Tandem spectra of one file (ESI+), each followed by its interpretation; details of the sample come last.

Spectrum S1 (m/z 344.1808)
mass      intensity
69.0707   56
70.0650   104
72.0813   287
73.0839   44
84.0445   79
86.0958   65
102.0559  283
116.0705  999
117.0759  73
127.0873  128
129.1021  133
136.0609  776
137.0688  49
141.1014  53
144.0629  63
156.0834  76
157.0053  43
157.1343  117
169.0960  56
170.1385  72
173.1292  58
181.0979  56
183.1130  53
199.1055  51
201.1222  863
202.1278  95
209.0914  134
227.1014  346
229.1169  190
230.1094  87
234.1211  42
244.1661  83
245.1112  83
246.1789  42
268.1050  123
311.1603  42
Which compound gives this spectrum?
Likely formula C15H25N3O6 ([M+H]+, ion C15H26N3O6+). Class: Carboxylic acids and derivatives. This scan alone may not settle the call. RT = 0.7 min.
Assigned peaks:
  m/z 69.0707 C5H9+
  m/z 70.0650 C4H8N+
  m/z 72.0813 C4H10N+
  m/z 84.0445 C4H6NO+
  m/z 86.0958 C5H12N+
  m/z 102.0559 C4H8NO2+
  m/z 116.0705 C5H10NO2+
  m/z 127.0873 C6H11N2O+
  m/z 129.1021 C6H13N2O+
  m/z 136.0609 C4H10NO4+
  m/z 141.1014 C7H13N2O+
  m/z 157.1343 C8H17N2O+
  m/z 169.0960 C8H13N2O2+
  m/z 173.1292 C8H17N2O2+
  m/z 181.0979 C9H13N2O2+
  m/z 183.1130 C9H15N2O2+
  m/z 201.1222 C9H17N2O3+
  m/z 209.0914 C10H13N2O3+
  m/z 227.1014 C10H15N2O4+
  m/z 229.1169 C10H17N2O4+
  m/z 244.1661 C11H22N3O3+
  m/z 245.1112 C10H17N2O5+ loss of C5H9NO
  m/z 246.1789 C11H24N3O3+ loss of C4H2O3
Ranked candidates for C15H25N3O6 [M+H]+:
  Glu-Val-Pro, CC(C)C(NC(=O)C(N)CCC(=O)O)C(=O)N1CCCC1C(=O)O, p=0.42
  Val-Glu-Pro, CC(C)C(N)C(=O)NC(CCC(=O)O)C(=O)N1CCCC1C(=O)O, p=0.03
  other, p=0.55

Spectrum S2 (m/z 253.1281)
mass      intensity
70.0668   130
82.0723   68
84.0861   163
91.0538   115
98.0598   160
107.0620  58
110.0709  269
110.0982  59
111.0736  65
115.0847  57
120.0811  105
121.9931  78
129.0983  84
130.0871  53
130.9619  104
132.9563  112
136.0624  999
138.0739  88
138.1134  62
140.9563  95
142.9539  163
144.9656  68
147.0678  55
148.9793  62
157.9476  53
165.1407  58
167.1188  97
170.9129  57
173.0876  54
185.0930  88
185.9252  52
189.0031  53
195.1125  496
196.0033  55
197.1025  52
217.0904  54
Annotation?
Low-mass fragments fit 130.0871 C6H12NO2+, 120.0811 C8H10N+. Ranked ion formulas (unconfirmed): C11H17N4O3+ 0.18. RT = 0.7 min

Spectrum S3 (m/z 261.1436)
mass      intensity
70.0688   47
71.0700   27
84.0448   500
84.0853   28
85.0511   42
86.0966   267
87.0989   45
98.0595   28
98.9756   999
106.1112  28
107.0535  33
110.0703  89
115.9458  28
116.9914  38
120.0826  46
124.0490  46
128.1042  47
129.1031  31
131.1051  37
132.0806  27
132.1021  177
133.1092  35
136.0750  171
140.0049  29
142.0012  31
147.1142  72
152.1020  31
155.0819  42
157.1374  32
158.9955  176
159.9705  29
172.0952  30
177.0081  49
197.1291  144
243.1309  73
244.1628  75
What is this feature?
Tentative composition C11H21N2O5+. RT = 0.8 min.
Assigned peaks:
  m/z 84.0448 C4H6NO+
  m/z 86.0966 C5H12N+
  m/z 132.1021 C6H14NO2+
  m/z 136.0750 C8H10NO+
  m/z 155.0819 C7H11N2O2+
  m/z 197.1291 C10H17N2O2+ loss of CH2O2 + H2O
Ranked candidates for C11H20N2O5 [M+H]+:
  Glu-Leu, CC(C)CC(NC(=O)C(N)CCC(=O)O)C(=O)O, p=0.17
  glutamylisoleucine, CCC(C)C(NC(=O)C(N)CCC(=O)O)C(=O)O, p=0.04
  other, p=0.79

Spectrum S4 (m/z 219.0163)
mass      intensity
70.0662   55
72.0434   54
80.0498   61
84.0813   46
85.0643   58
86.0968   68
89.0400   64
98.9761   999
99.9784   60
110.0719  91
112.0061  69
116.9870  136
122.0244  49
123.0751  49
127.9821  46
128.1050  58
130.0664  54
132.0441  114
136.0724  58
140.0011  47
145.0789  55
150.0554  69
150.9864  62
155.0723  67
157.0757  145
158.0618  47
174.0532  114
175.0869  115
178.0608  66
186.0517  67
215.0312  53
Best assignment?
Likely inorganic or metal-containing ion. This scan alone may not settle the call. RT = 0.8 min

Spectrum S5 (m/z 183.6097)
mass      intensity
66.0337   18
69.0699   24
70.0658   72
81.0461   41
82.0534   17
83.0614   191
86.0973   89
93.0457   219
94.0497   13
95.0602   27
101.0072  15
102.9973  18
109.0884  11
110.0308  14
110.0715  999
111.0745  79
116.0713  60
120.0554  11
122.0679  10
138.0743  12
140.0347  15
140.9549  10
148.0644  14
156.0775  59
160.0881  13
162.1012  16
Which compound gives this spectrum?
Unknown. RT = 0.9 min

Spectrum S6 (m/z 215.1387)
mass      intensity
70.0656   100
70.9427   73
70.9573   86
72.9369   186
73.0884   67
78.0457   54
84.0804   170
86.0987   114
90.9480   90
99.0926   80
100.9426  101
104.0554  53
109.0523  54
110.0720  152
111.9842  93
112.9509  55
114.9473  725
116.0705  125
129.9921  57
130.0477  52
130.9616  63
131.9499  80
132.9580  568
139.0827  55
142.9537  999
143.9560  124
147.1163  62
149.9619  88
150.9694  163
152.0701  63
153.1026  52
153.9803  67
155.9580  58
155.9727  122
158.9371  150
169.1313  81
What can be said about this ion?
Tentative composition C10H19N2O3+. Much of the strong signal is not assigned to this ion. RT = 0.9 min

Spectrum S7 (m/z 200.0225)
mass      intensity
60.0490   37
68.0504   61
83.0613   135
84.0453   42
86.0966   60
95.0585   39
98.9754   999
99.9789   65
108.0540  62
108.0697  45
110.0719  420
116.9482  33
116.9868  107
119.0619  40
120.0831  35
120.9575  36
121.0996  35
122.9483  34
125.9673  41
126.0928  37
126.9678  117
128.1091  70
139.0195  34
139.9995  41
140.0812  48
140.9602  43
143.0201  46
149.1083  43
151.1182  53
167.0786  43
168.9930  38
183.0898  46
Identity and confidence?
Likely inorganic or metal-containing ion. This scan alone may not settle the call. RT = 0.9 min

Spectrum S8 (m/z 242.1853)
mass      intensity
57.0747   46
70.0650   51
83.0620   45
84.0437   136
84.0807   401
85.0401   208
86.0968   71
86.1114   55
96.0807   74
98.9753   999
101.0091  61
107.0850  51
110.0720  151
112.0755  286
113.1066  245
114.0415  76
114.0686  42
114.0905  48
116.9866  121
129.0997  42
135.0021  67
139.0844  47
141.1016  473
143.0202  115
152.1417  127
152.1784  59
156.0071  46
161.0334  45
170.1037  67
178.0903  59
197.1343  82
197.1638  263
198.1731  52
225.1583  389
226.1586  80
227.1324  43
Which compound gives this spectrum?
Precursor loses NH3 to 225.1583, CH3NO to 197.1638. Low-mass fragments fit 113.1066 C6H13N2+, 107.0850 C8H11+, 96.0807 C6H10N+, 86.0968 C5H12N+, 85.0401 C3H5N2O+, 84.0807 C5H10N+, 70.0650 C4H8N+. Commonly read as 84.0807 (lysine or pipecolate immonium), though other structures fit. RT = 1.0 min

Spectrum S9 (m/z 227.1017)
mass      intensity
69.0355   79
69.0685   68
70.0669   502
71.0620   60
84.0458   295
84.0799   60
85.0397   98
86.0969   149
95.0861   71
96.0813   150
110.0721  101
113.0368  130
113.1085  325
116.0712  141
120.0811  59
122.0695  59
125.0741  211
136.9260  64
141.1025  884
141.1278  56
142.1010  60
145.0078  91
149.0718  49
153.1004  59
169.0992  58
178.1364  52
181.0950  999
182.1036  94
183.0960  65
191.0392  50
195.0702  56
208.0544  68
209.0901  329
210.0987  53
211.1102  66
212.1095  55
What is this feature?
Composition C10H15N2O4+; not identified further. This scan alone may not settle the call. RT = 1.1 min

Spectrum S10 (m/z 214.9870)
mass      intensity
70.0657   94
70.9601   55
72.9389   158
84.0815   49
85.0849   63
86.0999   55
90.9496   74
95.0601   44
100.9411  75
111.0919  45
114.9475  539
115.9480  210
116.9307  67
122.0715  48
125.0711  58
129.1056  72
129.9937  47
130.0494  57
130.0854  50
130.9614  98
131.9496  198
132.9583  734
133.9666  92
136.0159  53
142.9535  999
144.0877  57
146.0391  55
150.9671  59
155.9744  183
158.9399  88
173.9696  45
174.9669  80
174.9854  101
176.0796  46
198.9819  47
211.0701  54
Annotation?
Likely inorganic or metal-containing ion. RT = 1.2 min

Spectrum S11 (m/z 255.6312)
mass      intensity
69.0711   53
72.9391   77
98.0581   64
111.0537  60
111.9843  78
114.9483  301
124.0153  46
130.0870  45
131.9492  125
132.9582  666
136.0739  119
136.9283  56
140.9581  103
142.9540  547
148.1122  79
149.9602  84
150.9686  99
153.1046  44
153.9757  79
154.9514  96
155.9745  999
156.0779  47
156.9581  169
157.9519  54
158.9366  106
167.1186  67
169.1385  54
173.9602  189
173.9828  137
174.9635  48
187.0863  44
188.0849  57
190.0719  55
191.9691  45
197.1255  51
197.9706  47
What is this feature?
Likely inorganic or metal-containing ion. RT = 1.2 min

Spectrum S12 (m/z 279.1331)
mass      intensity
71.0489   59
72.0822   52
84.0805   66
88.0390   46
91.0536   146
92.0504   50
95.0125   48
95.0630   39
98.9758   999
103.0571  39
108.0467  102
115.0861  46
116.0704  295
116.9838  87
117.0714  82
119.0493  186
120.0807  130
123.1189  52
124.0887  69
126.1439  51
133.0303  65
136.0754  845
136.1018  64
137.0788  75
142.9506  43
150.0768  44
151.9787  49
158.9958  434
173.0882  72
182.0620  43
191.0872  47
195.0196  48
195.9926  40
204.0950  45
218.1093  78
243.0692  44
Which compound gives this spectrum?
Composition C14H19N2O4+; not identified further. RT = 1.3 min.
Assigned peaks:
  m/z 71.0489 C4H7O+
  m/z 84.0805 C5H10N+
  m/z 88.0390 C3H6NO2+
  m/z 91.0536 C7H7+
  m/z 92.0504 C6H6N+
  m/z 95.0125 C5H3O2+
  m/z 115.0861 C5H11N2O+
  m/z 116.0704 C5H10NO2+
  m/z 119.0493 C8H7O+
  m/z 120.0807 C8H10N+
  m/z 136.0754 C8H10NO+
  m/z 150.0768 C5H12NO4+

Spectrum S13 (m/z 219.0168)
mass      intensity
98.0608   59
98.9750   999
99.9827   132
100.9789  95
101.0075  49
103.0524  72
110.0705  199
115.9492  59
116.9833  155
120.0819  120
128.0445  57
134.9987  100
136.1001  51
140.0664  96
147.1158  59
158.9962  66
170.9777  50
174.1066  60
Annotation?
Likely inorganic or metal-containing ion. RT = 1.3 min

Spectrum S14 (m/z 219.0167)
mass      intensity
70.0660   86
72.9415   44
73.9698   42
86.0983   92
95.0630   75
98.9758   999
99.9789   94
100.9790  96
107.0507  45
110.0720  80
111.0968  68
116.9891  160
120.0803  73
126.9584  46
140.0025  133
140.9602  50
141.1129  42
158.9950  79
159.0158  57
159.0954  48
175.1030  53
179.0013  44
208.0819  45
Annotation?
Likely inorganic or metal-containing ion. This scan alone may not settle the call. RT = 1.8 min

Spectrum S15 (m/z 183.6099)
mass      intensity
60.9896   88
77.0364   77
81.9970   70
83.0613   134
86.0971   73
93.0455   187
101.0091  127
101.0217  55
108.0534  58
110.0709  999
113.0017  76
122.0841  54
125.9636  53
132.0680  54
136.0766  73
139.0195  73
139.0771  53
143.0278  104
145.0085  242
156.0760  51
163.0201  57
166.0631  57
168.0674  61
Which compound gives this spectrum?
Not annotated. RT = 1.8 min

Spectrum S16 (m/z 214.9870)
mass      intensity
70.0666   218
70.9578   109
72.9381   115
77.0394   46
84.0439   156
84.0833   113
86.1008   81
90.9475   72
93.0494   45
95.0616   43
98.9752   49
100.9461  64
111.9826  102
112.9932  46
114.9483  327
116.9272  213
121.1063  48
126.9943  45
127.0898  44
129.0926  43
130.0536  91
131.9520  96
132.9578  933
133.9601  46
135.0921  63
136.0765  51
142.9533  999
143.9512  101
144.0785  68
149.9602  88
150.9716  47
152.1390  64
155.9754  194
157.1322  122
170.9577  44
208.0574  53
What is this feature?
Likely inorganic or metal-containing ion. RT = 1.8 min

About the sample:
Instrument: impact
Run details: setting: static 24-well plate, 37 C; run type: medium control; medium: LB; time: 72 h
Title: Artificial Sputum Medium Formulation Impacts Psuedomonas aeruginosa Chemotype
Keywords: artificial sputum medium, ASM, Biofilm
Accession: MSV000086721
